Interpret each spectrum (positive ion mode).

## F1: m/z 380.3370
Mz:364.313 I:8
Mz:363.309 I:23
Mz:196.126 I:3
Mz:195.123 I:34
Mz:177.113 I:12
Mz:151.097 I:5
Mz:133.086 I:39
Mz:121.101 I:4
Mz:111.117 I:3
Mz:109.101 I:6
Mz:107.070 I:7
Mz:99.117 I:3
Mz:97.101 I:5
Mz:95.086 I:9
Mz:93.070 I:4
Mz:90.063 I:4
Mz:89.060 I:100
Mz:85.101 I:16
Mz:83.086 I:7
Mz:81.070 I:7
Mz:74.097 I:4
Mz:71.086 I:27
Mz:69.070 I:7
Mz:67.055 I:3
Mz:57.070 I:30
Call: [M+NH4]+ of C20H42O5; probably 3,6,9,12-Tetraoxatetracosan-1-ol, CCCCCCCCCCCCOCCOCCOCCOCCO or a near isomer. Likely class: Organooxygen compounds. Retention time: 330 s.
Possible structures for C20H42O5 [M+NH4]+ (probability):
  3,6,9,12-Tetraoxatetracosan-1-ol, CCCCCCCCCCCCOCCOCCOCCOCCO: 0.78
  2-[2-[2-[2-(5-methylundecoxy)ethoxy]ethoxy]ethoxy]ethanol, CCCCCCC(C)CCCCOCCOCCOCCOCCO: 0.05
  not listed: 0.17

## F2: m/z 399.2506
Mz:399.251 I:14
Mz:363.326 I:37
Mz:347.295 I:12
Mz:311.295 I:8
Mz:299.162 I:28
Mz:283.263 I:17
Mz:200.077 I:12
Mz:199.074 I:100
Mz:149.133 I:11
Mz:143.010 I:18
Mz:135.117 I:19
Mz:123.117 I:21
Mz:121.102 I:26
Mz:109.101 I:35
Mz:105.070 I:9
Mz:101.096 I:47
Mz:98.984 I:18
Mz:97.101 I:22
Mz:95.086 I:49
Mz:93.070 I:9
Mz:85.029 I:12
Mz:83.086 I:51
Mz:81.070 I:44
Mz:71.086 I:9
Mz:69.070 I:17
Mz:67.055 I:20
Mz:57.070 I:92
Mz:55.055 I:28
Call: Tentatively Tri(butoxyethyl)phosphate, CCCCOCCOP(=O)(OCCOCCCC)OCCOCCCC (C18H39O7P, [M+H]+). Retention time: 327 s.
Possible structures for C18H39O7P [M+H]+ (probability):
  Tri(butoxyethyl)phosphate, CCCCOCCOP(=O)(OCCOCCCC)OCCOCCCC: 0.67
  tris[2-(2-methylpropoxy)ethyl] phosphate, CC(C)COCCOP(=O)(OCCOCC(C)C)OCCOCC(C)C: 0.03
  tris(2-butan-2-yloxyethyl) phosphate, CCC(C)OCCOP(=O)(OCCOC(C)CC)OCCOC(C)CC: 0.03
  not listed: 0.27

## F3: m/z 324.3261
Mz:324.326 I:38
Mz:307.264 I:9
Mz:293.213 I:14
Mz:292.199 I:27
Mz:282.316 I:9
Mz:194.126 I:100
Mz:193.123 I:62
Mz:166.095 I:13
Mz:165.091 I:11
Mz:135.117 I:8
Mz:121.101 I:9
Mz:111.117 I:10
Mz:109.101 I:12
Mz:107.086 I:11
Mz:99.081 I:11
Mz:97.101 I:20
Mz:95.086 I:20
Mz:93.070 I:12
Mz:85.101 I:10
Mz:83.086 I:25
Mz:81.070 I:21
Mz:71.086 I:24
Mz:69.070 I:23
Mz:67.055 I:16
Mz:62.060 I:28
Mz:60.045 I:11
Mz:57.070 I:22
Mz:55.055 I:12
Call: The ion is C21H42NO+. A better scan would help confirm this. Retention time: 326 s.

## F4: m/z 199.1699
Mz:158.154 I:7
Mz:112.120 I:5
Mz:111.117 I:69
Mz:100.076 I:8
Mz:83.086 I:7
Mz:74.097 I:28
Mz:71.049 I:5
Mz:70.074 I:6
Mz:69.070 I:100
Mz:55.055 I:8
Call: C12H23O2+; most likely C12H22O2 as [M+H]+. No structure assigned. Retention time: 328 s.

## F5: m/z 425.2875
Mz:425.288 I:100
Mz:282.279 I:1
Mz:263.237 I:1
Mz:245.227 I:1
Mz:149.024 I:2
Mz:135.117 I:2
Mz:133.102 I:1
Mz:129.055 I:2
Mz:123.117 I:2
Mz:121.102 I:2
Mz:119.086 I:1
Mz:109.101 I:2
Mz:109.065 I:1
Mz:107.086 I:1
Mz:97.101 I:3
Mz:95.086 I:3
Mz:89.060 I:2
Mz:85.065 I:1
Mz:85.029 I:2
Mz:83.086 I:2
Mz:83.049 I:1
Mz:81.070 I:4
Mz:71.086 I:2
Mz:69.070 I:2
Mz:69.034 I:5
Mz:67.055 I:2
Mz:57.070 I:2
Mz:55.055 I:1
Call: C22H42NaO6+; most likely C22H42O6 as [M+Na]+. No structure assigned. Retention time: 332 s.

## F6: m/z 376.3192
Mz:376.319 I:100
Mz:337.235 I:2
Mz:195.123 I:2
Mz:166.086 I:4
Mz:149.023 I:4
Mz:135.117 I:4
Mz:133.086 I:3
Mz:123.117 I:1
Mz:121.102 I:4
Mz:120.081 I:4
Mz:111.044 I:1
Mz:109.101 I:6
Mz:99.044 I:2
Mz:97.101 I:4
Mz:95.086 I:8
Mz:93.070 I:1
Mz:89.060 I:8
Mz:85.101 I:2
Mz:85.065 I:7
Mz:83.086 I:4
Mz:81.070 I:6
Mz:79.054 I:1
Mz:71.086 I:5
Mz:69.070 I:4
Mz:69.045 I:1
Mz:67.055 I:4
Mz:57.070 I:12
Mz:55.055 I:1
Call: Tentative composition C22H43NNaO2+. Another ion of the same compound would help confirm this. Retention time: 332 s.

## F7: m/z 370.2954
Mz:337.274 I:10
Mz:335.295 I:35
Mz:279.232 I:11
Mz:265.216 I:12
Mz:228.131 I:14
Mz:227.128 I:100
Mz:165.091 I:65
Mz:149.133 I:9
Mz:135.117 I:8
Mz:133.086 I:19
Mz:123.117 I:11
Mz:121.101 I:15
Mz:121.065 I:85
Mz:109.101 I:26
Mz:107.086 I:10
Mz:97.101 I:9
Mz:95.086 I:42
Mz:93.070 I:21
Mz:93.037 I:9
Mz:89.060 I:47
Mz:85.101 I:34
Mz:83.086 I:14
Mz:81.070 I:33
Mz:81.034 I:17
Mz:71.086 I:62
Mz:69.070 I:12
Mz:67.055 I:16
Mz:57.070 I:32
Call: Neutral losses: C3H9NO2 to 279.232. C21H40NO4+; most likely C21H36O4 as [M+NH4]+. No structure assigned. A better scan would help confirm this. Retention time: 324 s.

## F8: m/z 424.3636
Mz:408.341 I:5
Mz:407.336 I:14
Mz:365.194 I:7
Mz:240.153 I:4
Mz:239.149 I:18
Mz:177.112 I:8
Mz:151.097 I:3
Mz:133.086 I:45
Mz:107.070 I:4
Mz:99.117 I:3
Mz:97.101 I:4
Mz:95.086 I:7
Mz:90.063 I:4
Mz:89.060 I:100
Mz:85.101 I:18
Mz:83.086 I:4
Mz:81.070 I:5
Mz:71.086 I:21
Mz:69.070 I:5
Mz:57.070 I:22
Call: Neutral losses: NH3 to 407.336. Tentatively Laureth-5, CCCCCCCCCCCCOCCOCCOCCOCCOCCO or a related isomer (C22H46O6, [M+NH4]+). Retention time: 329 s.
Possible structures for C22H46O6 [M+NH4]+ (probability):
  Laureth-5, CCCCCCCCCCCCOCCOCCOCCOCCOCCO: 0.68
  CCCCCC(C)CCCCCOCCOCCOCCOCCOCCO: 0.07
  CCCCCCCCC(C)CCOCCOCCOCCOCCOCCO: 0.06
  CCCCCCC(C)CCCCOCCOCCOCCOCCOCCO: 0.03
  not listed: 0.16

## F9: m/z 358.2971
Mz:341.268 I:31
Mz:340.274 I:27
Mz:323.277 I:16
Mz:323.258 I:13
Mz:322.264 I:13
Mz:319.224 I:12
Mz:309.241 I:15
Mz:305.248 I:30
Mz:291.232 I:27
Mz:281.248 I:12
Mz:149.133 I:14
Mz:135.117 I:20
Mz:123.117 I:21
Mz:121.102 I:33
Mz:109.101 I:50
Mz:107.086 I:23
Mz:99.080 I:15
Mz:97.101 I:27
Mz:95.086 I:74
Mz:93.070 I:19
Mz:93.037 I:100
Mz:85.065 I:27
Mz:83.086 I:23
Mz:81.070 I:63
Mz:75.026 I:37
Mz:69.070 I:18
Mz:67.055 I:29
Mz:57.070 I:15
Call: C20H40NO4+; most likely C20H36O4 as [M+NH4]+. No structure assigned. Retention time: 325 s.

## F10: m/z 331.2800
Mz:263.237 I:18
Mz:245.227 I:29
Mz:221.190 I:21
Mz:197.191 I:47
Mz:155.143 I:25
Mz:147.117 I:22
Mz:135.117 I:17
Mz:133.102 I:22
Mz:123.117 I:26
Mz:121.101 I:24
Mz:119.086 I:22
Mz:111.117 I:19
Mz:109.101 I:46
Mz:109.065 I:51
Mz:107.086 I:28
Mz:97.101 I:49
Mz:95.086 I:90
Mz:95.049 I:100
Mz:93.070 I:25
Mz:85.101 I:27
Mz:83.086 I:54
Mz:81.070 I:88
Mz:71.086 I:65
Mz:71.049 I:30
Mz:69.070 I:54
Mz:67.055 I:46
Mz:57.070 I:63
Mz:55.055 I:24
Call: Fragments with one fitting formula: 109.065 C7H9O+, 95.086 C7H11+, 95.049 C6H7O+, 83.086 C6H11+, 81.070 C6H9+, 71.086 C5H11+, 69.070 C5H9+, 57.070 C4H9+. Retention time: 324 s.

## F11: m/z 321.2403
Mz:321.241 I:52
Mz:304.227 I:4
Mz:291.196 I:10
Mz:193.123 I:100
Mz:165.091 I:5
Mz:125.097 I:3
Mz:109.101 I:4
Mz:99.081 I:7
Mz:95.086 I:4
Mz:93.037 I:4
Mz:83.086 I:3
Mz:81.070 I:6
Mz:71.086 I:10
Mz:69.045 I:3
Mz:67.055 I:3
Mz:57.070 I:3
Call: Tentative composition C18H34NaO3+. Some main peaks are unassigned, so the spectrum may be mixed. Retention time: 326 s.

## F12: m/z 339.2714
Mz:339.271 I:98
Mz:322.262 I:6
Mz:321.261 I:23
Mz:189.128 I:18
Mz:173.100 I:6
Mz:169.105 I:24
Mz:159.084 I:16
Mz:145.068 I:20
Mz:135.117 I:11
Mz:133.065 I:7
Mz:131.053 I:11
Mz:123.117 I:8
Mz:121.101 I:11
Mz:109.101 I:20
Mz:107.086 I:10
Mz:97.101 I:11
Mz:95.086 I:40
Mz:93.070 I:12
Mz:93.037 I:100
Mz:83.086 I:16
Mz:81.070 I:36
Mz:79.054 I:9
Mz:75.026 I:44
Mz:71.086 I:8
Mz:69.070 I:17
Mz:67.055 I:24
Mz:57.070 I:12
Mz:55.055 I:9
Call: Neutral losses: H2O to 321.261. Fragments with one fitting formula: 109.101 C8H13+, 95.086 C7H11+, 93.070 C7H9+, 83.086 C6H11+, 81.070 C6H9+, 69.070 C5H9+, 67.055 C5H7+, 57.070 C4H9+. Candidate ion formulas, none certain: C21H39OS+ (95% of fragment height). Retention time: 330 s.

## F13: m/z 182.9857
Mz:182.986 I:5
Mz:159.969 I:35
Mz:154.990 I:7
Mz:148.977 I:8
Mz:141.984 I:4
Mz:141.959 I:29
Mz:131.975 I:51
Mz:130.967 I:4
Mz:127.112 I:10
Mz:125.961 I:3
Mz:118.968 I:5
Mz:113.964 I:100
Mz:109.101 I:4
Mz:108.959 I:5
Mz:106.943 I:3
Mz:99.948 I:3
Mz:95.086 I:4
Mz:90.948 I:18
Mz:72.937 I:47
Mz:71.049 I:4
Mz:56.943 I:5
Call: Likely inorganic or metal-containing ion. Retention time: 323 s.

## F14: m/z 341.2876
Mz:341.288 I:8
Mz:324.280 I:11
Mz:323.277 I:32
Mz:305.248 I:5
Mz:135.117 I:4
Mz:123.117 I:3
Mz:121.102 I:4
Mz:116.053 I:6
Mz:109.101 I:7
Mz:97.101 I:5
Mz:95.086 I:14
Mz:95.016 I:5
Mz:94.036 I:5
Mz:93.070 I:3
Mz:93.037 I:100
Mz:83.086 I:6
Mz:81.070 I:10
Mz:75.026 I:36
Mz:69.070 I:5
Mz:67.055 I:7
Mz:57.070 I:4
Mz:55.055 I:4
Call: Neutral losses: H2O to 323.277. Fragments with one fitting formula: 109.101 C8H13+, 95.086 C7H11+, 83.086 C6H11+, 81.070 C6H9+, 69.070 C5H9+, 67.055 C5H7+. Candidate ion formulas, none certain: C21H41OS+ (80% of fragment height). Retention time: 324 s.

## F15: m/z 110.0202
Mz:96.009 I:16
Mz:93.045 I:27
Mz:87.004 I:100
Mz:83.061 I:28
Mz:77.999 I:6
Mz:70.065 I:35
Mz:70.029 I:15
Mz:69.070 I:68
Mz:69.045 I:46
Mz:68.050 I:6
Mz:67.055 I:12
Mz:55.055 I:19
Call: Fragments with one fitting formula: 70.029 C3H4NO+. Retention time: 330 s.

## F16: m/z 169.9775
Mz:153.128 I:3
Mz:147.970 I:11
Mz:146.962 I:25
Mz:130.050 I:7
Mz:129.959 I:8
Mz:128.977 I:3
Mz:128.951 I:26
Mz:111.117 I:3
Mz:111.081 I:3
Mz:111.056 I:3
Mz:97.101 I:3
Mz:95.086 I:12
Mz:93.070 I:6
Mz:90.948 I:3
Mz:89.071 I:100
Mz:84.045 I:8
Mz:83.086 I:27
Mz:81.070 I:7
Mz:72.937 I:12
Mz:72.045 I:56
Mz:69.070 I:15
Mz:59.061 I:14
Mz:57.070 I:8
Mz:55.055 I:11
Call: Not annotated. Retention time: 321 s.

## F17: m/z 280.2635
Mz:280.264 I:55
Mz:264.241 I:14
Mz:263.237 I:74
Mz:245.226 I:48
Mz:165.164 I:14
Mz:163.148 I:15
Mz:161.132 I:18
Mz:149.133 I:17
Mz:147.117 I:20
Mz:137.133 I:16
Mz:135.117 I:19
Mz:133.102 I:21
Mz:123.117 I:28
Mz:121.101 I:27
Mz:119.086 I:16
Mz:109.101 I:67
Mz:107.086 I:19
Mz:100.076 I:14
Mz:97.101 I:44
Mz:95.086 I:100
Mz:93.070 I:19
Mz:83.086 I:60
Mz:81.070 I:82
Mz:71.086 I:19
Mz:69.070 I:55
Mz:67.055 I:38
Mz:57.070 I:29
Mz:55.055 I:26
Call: Neutral losses: NH3 to 263.237, H2O + NH3 to 245.226. A weak lead: FA 18:2 amide, C18H33NO, [M+H]+. Retention time: 331 s.

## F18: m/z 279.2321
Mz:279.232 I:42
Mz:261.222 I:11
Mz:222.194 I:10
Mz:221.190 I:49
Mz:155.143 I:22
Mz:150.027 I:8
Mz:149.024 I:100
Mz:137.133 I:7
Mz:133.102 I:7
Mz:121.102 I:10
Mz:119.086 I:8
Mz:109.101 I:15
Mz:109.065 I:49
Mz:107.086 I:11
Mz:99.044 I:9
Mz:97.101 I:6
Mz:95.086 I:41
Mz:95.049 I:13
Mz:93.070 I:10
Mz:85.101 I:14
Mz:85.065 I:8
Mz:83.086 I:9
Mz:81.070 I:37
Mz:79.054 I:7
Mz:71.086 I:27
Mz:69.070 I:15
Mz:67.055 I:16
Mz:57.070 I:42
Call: Neutral losses: H2O to 261.222. The ion is C18H31O2+. Retention time: 322 s.

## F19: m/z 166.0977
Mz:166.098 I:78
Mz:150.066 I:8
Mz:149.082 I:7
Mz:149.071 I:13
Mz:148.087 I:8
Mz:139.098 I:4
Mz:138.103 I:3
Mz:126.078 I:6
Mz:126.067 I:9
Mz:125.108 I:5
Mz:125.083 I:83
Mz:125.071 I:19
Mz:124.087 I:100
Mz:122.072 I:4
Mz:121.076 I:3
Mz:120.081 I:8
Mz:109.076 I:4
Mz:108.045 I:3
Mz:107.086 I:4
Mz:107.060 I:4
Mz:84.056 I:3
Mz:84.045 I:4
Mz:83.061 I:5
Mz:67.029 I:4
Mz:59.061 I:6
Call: Neutral losses: NH3 to 149.071, C2H2O to 124.087. C8H12N3O+; most likely C8H11N3O as [M+H]+. No structure assigned. Retention time: 333 s.
Possible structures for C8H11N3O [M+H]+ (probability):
  N-(2,5-dimethylpyrimidin-4-yl)acetamide, CC(=O)Nc1nc(C)ncc1C (in silico): 0.09
  CC(=O)Nc1cnc(C)nc1C (in silico): 0.04
  CC(=O)Nc1nc(C)cnc1C (in silico): 0.04
  not listed: 0.83

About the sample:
Organism: Mus musculus
Acquired on: Q Exactive
This injection: time: 10 weeks; material: blood plasma
Data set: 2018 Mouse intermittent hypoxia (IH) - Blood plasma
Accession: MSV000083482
